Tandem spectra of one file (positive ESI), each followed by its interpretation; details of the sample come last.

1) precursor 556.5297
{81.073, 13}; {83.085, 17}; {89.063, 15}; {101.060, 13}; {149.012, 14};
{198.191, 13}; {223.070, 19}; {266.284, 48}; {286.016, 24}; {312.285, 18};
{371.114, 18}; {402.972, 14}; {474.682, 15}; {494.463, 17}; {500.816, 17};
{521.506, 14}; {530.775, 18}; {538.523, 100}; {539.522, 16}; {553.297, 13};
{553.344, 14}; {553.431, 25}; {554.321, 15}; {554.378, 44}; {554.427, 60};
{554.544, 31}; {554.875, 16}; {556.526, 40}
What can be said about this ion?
Best ion formula, uncertain: C34H70NO4+. Much of the strong signal is not assigned to this ion. tR 592 s.

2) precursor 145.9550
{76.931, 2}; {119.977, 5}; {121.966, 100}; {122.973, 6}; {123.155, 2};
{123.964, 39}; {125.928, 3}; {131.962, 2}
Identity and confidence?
Likely inorganic or metal-containing ion. tR 590 s.

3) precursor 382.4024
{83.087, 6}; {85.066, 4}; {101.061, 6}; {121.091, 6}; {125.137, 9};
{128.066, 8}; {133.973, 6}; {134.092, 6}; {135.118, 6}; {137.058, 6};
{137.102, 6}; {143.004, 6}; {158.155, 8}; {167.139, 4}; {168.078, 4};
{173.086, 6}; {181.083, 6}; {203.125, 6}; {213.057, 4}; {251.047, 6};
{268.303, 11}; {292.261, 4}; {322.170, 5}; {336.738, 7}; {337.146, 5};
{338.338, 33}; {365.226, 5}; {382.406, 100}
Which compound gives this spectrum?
Small ions: 158.155 C9H20NO+, 135.118 C10H15+, 83.087 C6H11+. tR 591 s.

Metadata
Acquired on: maXis
Study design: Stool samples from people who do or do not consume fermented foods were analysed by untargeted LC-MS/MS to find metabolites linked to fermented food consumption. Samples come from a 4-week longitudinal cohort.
Run type: blank
Study: Danone fermentation study
Keywords: fecal, fermentation, fermented foods
Repository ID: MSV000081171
